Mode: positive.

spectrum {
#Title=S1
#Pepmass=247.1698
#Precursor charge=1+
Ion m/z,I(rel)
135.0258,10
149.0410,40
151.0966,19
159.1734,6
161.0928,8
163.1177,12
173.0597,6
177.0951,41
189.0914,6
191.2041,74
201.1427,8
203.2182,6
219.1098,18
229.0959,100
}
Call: The ion is C16H23O2+. A better scan would help confirm this. Some main peaks are unassigned, so the spectrum may be mixed. It comes off at 11.2 min.

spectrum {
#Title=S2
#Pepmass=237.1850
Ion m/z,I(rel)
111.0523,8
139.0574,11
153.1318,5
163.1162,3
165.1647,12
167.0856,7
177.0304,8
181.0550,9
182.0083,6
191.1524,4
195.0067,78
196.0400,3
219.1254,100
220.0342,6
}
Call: Best ion formula, uncertain: C15H25O2+. Some main peaks are unassigned, so the spectrum may be mixed. It comes off at 13.6 min.

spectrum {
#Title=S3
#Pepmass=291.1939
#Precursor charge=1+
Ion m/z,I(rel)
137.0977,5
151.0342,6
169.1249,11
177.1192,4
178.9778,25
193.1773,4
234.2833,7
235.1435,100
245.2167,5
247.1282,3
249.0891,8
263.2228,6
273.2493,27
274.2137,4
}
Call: The ion is C18H27O3+. A better scan would help confirm this. Some main peaks are unassigned, so the spectrum may be mixed. It comes off at 11.0 min.

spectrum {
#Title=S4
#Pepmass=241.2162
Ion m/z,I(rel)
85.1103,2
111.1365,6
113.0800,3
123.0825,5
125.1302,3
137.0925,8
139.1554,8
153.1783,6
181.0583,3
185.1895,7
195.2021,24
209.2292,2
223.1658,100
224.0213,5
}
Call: The ion is C15H29O2+. A better scan would help confirm this. Some main peaks are unassigned, so the spectrum may be mixed. It comes off at 16.2 min.

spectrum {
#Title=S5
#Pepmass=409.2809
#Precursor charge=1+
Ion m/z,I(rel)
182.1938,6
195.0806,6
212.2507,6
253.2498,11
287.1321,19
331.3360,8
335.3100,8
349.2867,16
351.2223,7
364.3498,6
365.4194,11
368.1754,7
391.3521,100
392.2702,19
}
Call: Best ion formula, uncertain: C21H37N4O4+. This ion alone may not settle the call. Some main peaks are unassigned, so the spectrum may be mixed. It comes off at 13.2 min.

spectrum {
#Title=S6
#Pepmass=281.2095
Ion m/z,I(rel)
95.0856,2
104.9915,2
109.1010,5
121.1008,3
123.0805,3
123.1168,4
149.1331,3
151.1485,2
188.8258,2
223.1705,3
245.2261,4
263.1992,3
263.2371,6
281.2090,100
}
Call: Precursor loses H2O to 263.1992. Small ions: 123.1168 C9H15+, 123.0805 C8H11O+, 121.1008 C9H13+, 109.1010 C8H13+, 95.0856 C7H11+. No confident formula. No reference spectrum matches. It comes off at 13.0 min.

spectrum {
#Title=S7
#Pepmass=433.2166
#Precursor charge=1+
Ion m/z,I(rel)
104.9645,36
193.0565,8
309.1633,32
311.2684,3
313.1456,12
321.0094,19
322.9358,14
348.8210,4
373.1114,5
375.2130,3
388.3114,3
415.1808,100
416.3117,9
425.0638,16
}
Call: Ranked ion formulas (unconfirmed): C23H33N2O4S+ (score 0.09, explains 48%). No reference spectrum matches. It comes off at 15.7 min.

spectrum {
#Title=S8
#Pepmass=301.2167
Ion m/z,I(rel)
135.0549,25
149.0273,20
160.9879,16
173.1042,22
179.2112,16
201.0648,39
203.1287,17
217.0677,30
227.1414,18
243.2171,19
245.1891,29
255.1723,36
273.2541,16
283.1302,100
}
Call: The ion is C20H29O2+. A better scan would help confirm this. Some main peaks are unassigned, so the spectrum may be mixed. It comes off at 15.8 min.

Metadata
Organism: Homo sapiens
MS platform: LTQ Orbitrap Velos
Preparation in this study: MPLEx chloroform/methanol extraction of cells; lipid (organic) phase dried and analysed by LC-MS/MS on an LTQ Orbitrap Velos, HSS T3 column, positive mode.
Treatment: icMERS-CoV infection
Time: 12 h
Method: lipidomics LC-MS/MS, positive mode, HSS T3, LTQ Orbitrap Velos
Material: primary lung fibroblasts
Data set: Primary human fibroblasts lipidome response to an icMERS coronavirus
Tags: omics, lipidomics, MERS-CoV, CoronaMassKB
